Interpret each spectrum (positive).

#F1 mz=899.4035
109.028 : 24% "C6H5O2+", 412.156 : 49%, 465.131 : 69% "C24H26KO7+", 470.197 : 23%, 484.214 : 22%, 609.260 : 100% "C23H45O18+", 610.262 : 22%, 680.309 : 59%
827.427 : 21%, 899.404 : 85% "C42H68KO18+ (precursor)"
ID: Best ion formula, uncertain: C42H68KO18+. This ion alone may not settle the call. It comes off at 487 s.

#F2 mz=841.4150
69.033 : 4% "C4H5O+", 71.085 : 29% "C5H11+", 81.033 : 4% "C5H5O+", 97.028 : 5% "C5H5O2+", 99.080 : 33% "C6H11O+", 109.028 : 11% "C6H5O2+", 127.039 : 19% "C6H7O3+", 725.333 : 10% "C34H54NaO15+"
781.394 : 9% "C38H62NaO15+ loss of C2H4O2", 841.415 : 100% "C40H66NaO17+ (precursor)"
ID: Best ion formula, uncertain: C40H66NaO17+. It comes off at 488 s.

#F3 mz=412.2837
69.070 : 11% "C5H9+", 170.117 : 16% "C9H16NO2+", 182.117 : 66% "C10H16NO2+", 196.096 : 11% "C10H14NO3+", 213.163 : 14% "C16H21+", 214.107 : 100%, 217.194 : 8% "C16H25+", 225.163 : 9% "C17H21+"
394.273 : 20% "C26H36NO2+ loss of H2O", 412.283 : 47% "C26H38NO3+ (precursor)"
ID: The ion is C26H38NO3+. It comes off at 491 s.

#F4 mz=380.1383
57.070 : 8%, 69.070 : 40%, 83.085 : 12%, 91.054 : 44% "C7H7+", 125.132 : 6%, 132.081 : 95% "C9H10N+", 145.101 : 7%, 159.116 : 6%
323.117 : 11% "C22H15N2O+ loss of C2H3NO", 380.138 : 100% "C24H18N3O2+ (precursor)"
ID: Likely Benzomalvin B, CN1C(=O)c2ccccc2-n2c(nc3ccccc3c2=O)C1=Cc1ccccc1 or a close isomer (C24H17N3O2, [M+H]+). Likely class: Pyrimidodiazepines. It comes off at 491 s.
Possible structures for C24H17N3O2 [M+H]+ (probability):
0.30 Benzomalvin B, CN1C(=O)c2ccccc2-n2c(nc3ccccc3c2=O)C1=Cc1ccccc1
0.70 none of these

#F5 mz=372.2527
120.057 : 11% "C8H8O+•", 156.102 : 30% "C8H14NO2+", 161.132 : 9% "C12H17+", 173.132 : 20% "C13H17+", 182.117 : 18% "C10H16NO2+", 191.179 : 10% "C14H23+", 200.091 : 49%, 214.107 : 37%
354.242 : 41% "C23H32NO2+ loss of H2O", 372.252 : 100% "C23H34NO3+ (precursor)"
ID: Likely formula C23H33NO3 ([M+H]+, ion C23H34NO3+). A better scan would help confirm this. It comes off at 491 s.

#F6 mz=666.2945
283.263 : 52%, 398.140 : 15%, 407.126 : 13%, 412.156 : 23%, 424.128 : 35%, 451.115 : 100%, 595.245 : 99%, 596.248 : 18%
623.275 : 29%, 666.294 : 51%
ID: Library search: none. No confident formula. It comes off at 492 s.

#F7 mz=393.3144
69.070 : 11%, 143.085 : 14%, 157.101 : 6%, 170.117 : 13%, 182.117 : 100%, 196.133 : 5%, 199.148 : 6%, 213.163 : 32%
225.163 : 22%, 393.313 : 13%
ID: The ion is C28H41O+. A better scan would help confirm this. Much of the strong signal is not assigned to this ion. It comes off at 492 s.

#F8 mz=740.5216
67.054 : 12% "C5H7+", 69.070 : 6% "C5H9+", 81.070 : 17% "C6H9+", 95.085 : 13% "C7H11+", 109.101 : 6% "C8H13+", 306.278 : 100% "C20H36NO+", 307.282 : 14%, 337.273 : 29% "C21H37O3+"
599.502 : 25% "C39H67O4+", 600.505 : 7%
ID: Likely formula C41H74NO8P ([M+H]+, ion C41H75NO8P+). Likely class: Glycerophospholipids. It comes off at 493 s.
Possible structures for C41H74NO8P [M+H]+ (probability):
0.30 LNAPE 18:2/N-18:2, CCCCCC=CCC=CCCCCCCCC(=O)NCCOP(=O)(O)OCC(O)COC(=O)CCCCCCCC=CCC=CCCCCC
0.70 none of these

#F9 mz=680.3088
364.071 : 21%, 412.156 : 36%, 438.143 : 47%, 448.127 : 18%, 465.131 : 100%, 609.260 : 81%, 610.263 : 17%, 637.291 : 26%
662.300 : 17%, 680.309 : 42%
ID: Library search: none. No confident formula. Neutral losses: H2O to 662.300. It comes off at 494 s.

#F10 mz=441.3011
57.070 : 22% "C4H9+", 69.070 : 100% "C5H9+", 71.049 : 13% "C4H7O+", 83.085 : 28% "C6H11+", 85.065 : 12% "C5H9O+", 125.132 : 35% "C9H17+", 227.141 : 9%, 315.231 : 65% "C21H31O2+"
422.229 : 20%, 423.233 : 24%
ID: Likely formula C28H40O4 ([M+H]+, ion C28H41O4+). It comes off at 494 s.
Possible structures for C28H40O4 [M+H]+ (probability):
0.16 Jiangxienone, CC(C)C(C)C=CC(C)C1CCC2C(=CC(=O)OC3(C)CCC=CC3=O)C(=O)CCC21C
0.84 none of these

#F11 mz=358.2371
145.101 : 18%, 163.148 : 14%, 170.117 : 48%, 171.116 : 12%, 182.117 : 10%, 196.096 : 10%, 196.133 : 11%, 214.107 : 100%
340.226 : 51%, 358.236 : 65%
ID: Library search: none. No confident formula. Neutral losses: H2O to 340.226. Small ions: 171.116 C13H15+, 170.117 C9H16NO2+, 163.148 C12H19+, 145.101 C11H13+. It comes off at 495 s.

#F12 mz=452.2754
163.023 : 3% "C6H6NNaO3+•", 236.089 : 30% "C10H15NNaO4+", 237.092 : 2%, 257.187 : 4% "C16H26NaO+", 380.219 : 6% "C22H31NNaO3+ loss of C4H8O", 381.226 : 2%, 408.250 : 2% "C24H35NNaO3+ loss of C2H4O", 434.265 : 22% "C26H37NNaO3+ loss of H2O"
435.269 : 3%, 452.276 : 100% "C26H39NNaO4+ (precursor)"
ID: Likely Antibiotic PF 1052, CCC(C)C1C(=O)C(=C(O)C2C3C(C)CC(C)CC3C=CC2C2(C)OC2C)C(=O)N1C or a close isomer (C26H39NO4, [M+Na]+). It comes off at 498 s.
Possible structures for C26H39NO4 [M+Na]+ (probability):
0.34 Antibiotic PF 1052, CCC(C)C1C(=O)C(=C(O)C2C3C(C)CC(C)CC3C=CC2C2(C)OC2C)C(=O)N1C
0.04 C=C(C(C)O)C1C=CC2CC(C)CC(C)C2C1C(O)=C1C(=O)C(C(C)CC)N(C)C1=O
0.04 Trichobotrysin A, CCC(C)C1C(=O)C(=C(O)C2C3C(C)CCCC3C=C(C)C2C2(C)OC2C)C(=O)N1C
0.58 none of these

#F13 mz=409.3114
57.070 : 9% "C4H9+", 62.060 : 9%, 69.070 : 43% "C5H9+", 83.085 : 15% "C6H11+", 201.127 : 7% "C14H17O+", 267.174 : 17% "C19H23O+", 284.176 : 26% "C19H24O2+•", 285.183 : 10%
311.294 : 8%, 409.309 : 100% "C28H41O2+ (precursor)"
ID: Best ion formula, uncertain: C28H41O2+. It comes off at 501 s.

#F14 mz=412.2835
143.085 : 9% "C11H11+", 170.117 : 18% "C9H16NO2+", 182.117 : 73% "C10H16NO2+", 196.096 : 12% "C10H14NO3+", 213.163 : 15% "C16H21+", 214.107 : 100%, 225.163 : 10% "C17H21+", 384.289 : 9% "C25H38NO2+ loss of CO"
394.273 : 26% "C26H36NO2+ loss of H2O", 412.283 : 57% "C26H38NO3+ (precursor)"
ID: The ion is C26H38NO3+. It comes off at 501 s.

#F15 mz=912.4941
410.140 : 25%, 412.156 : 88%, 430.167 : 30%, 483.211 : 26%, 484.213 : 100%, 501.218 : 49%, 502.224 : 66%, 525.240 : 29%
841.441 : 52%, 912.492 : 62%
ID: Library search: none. No confident formula. It comes off at 502 s.

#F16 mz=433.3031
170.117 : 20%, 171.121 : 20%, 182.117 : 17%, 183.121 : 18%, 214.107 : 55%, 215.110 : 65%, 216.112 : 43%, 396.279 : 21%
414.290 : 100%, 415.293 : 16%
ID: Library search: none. No confident formula. Small ions: 170.117 C9H16NO2+. It comes off at 503 s.

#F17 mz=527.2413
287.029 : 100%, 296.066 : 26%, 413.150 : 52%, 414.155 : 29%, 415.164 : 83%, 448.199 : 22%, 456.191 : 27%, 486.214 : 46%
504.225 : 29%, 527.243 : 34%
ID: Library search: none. Tentative formulas, best first: C25H39N2O8S+ 0.33. It comes off at 504 s.

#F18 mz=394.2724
143.085 : 17% "C11H11+", 168.102 : 5% "C9H14NO2+", 170.117 : 13% "C9H16NO2+", 182.117 : 100% "C10H16NO2+", 183.120 : 6%, 196.133 : 5% "C11H18NO2+", 199.148 : 5% "C15H19+", 213.163 : 28% "C16H21+"
225.163 : 19% "C17H21+", 394.273 : 92% "C26H36NO2+ (precursor)"
ID: Best ion formula, uncertain: C26H36NO2+. It comes off at 504 s.

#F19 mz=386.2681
170.117 : 49% "C9H16NO2+", 173.132 : 31% "C13H17+", 175.148 : 10% "C13H19+", 191.179 : 17% "C14H23+", 196.096 : 11% "C10H14NO3+", 196.133 : 27% "C11H18NO2+", 214.107 : 100%, 368.257 : 59% "C24H34NO2+ loss of H2O"
369.261 : 10%, 386.268 : 96% "C24H36NO3+ (precursor)"
ID: Likely formula C24H35NO3 ([M+H]+, ion C24H36NO3+). It comes off at 506 s.

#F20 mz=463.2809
131.046 : 1% "C7H8NaO+", 355.223 : 17% "C21H32NaO3+", 356.227 : 3%, 396.251 : 1%, 463.281 : 100% "C28H40NaO4+ (precursor)"
ID: Likely formula C28H40O4 ([M+Na]+, ion C28H40NaO4+). It comes off at 509 s.
Possible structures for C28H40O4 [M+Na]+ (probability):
0.48 Jiangxienone, CC(C)C(C)C=CC(C)C1CCC2C(=CC(=O)OC3(C)CCC=CC3=O)C(=O)CCC21C
0.52 none of these

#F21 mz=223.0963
111.044 : 35% "C6H7O2+", 145.065 : 9% "C10H9O+ loss of C2H6O3", 177.091 : 5% "C11H13O2+ loss of CH2O2", 181.086 : 99% "C10H13O3+ loss of C2H2O", 182.089 : 5%, 182.117 : 44%, 191.070 : 6% "C11H11O3+ loss of CH4O", 200.972 : 7%
205.086 : 8% "C12H13O3+ loss of H2O", 223.096 : 100% "C12H15O4+ (precursor)"
ID: Likely formula C12H14O4 ([M+H]+, ion C12H15O4+). It comes off at 509 s.
Possible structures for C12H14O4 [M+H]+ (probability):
0.12 Phomapyrone D, COc1cc(C(C)=CC(C)=O)oc(=O)c1C
0.04 COc1cc(=O)oc(C(C)=CC(C)=O)c1C (in silico)
0.03 Chenopodolan F, COC1=C(C)OC2OC(C)=CC(C(C)=O)=C12
0.03 COc1cc(C=C(C)C(C)=O)oc(=O)c1C (in silico)
0.78 none of these

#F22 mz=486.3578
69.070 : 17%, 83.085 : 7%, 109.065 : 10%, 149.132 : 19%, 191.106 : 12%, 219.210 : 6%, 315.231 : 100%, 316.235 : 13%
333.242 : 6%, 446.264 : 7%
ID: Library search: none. Tentative formulas, best first: C30H48NO4+ 0.35. Small ions: 149.132 C11H17+, 109.065 C7H9O+, 83.085 C6H11+, 69.070 C5H9+. It comes off at 510 s.

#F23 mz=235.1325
139.039 : 9% "C7H7O3+ loss of C7H12", 157.101 : 13% "C12H13+ loss of C2H6O3", 159.116 : 15% "C12H15+ loss of C2H4O3", 175.111 : 17% "C12H15O+ loss of C2H4O2", 185.096 : 10% "C13H13O+ loss of CH6O2", 189.127 : 13% "C13H17O+ loss of CH2O2", 191.070 : 10% "C11H11O3+ loss of C3H8", 203.106 : 10% "C13H15O2+ loss of CH4O"
217.085 : 16%, 235.132 : 100% "C14H19O3+ (precursor)"
ID: Likely formula C14H18O3 ([M+H]+, ion C14H19O3+). It comes off at 511 s.
Possible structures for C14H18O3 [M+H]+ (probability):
0.28 Phomenin B, CC=C(C)C=C(C)c1cc(OC)c(C)c(=O)o1
0.14 CC=C(C)C=C(C)c1oc(=O)cc(OC)c1C
0.04 CCC=C(C)C=Cc1cc(OC)c(C)c(=O)o1
0.54 none of these

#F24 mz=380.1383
69.070 : 2%, 91.054 : 46% "C7H7+ benzyl/tropylium", 132.081 : 100% "C9H10N+", 133.084 : 5%, 323.117 : 12% "C22H15N2O+ loss of C2H3NO", 380.138 : 100% "C24H18N3O2+ (precursor)"
ID: [M+H]+ of C24H17N3O2, probably Benzomalvin B, CN1C(=O)c2ccccc2-n2c(nc3ccccc3c2=O)C1=Cc1ccccc1. It comes off at 512 s.
Possible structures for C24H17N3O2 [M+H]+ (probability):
0.73 Benzomalvin B, CN1C(=O)c2ccccc2-n2c(nc3ccccc3c2=O)C1=Cc1ccccc1
0.27 none of these

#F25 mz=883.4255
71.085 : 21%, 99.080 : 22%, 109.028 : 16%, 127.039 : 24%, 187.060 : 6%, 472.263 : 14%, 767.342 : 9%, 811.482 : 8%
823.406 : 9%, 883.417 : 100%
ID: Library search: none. No confident formula. Neutral losses: C2H4O2 to 823.406. Small ions: 127.039 C6H7O3+, 109.028 C6H5O2+, 99.080 C6H11O+, 71.085 C5H11+. It comes off at 513 s.

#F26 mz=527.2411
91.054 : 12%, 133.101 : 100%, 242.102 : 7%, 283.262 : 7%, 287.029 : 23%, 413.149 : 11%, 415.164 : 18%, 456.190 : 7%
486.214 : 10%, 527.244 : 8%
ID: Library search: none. No confident formula. Small ions: 133.101 C10H13+, 91.054 C7H7+. It comes off at 514 s.

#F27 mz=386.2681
170.117 : 49% "C9H16NO2+", 173.132 : 30% "C13H17+", 175.148 : 10% "C13H19+", 191.179 : 17% "C14H23+", 196.096 : 10% "C10H14NO3+", 196.133 : 27% "C11H18NO2+", 214.107 : 99%, 368.257 : 60% "C24H34NO2+ loss of H2O"
369.261 : 11%, 386.268 : 100% "C24H36NO3+ (precursor)"
ID: Likely formula C24H35NO3 ([M+H]+, ion C24H36NO3+). It comes off at 516 s.

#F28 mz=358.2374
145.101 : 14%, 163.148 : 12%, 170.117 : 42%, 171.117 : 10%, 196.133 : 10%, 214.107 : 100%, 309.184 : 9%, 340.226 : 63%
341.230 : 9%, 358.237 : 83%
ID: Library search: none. No confident formula. Neutral losses: H2O to 340.226. Small ions: 171.117 C13H15+, 170.117 C9H16NO2+, 163.148 C12H19+, 145.101 C11H13+. It comes off at 516 s.

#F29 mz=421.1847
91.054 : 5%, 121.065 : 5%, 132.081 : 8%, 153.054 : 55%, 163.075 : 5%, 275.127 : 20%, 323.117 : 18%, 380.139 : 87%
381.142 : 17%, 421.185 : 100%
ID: Likely formula C22H28O8 ([M+H]+, ion C22H29O8+). It comes off at 517 s.

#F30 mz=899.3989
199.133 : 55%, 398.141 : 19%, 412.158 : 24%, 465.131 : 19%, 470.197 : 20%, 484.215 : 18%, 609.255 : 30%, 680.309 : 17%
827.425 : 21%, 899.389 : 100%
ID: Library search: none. No confident formula. It comes off at 517 s.

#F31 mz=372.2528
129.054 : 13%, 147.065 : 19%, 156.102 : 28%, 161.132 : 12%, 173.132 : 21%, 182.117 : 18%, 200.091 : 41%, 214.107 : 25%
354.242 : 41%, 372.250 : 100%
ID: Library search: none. No confident formula. Neutral losses: H2O to 354.242. Small ions: 173.132 C13H17+, 161.132 C12H17+, 156.102 C8H14NO2+, 147.065 C6H11O4+, 129.054 C6H9O3+. It comes off at 520 s.

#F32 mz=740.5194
67.054 : 11% "C5H7+", 69.070 : 5% "C5H9+", 81.070 : 15% "C6H9+", 95.085 : 13% "C7H11+", 109.101 : 6% "C8H13+", 306.278 : 100% "C20H36NO+", 307.282 : 13%, 337.273 : 28% "C21H37O3+"
599.502 : 25% "C39H67O4+", 600.506 : 7%
ID: Likely formula C41H74NO8P ([M+H]+, ion C41H75NO8P+). Likely class: Glycerophospholipids. It comes off at 521 s.
Possible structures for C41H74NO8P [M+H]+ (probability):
0.30 LNAPE 18:2/N-18:2, CCCCCC=CCC=CCCCCCCCC(=O)NCCOP(=O)(O)OCC(O)COC(=O)CCCCCCCC=CCC=CCCCCC
0.70 none of these

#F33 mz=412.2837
69.070 : 17% "C5H9+", 170.117 : 16% "C9H16NO2+", 182.117 : 71% "C10H16NO2+", 196.096 : 11% "C10H14NO3+", 213.163 : 14% "C16H21+", 214.107 : 100%, 225.163 : 11% "C17H21+", 384.289 : 9% "C25H38NO2+ loss of CO"
394.273 : 26% "C26H36NO2+ loss of H2O", 412.283 : 55% "C26H38NO3+ (precursor)"
ID: The ion is C26H38NO3+. It comes off at 522 s.

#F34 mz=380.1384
91.054 : 47% "C7H7+ benzyl/tropylium", 132.081 : 100% "C9H10N+", 133.084 : 5%, 323.117 : 12% "C22H15N2O+ loss of C2H3NO", 380.138 : 99% "C24H18N3O2+ (precursor)"
ID: [M+H]+ of C24H17N3O2, probably Benzomalvin B, CN1C(=O)c2ccccc2-n2c(nc3ccccc3c2=O)C1=Cc1ccccc1. It comes off at 522 s.
Possible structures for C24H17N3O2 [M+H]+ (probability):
0.73 Benzomalvin B, CN1C(=O)c2ccccc2-n2c(nc3ccccc3c2=O)C1=Cc1ccccc1
0.27 none of these

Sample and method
Source: Alternaria
MS platform: Q Exactive
Method: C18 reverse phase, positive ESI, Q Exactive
Material: fungal culture extract
Time: 3 weeks
Extract: ethyl acetate
Data set: Chemical and Genetic Fungal Diversity
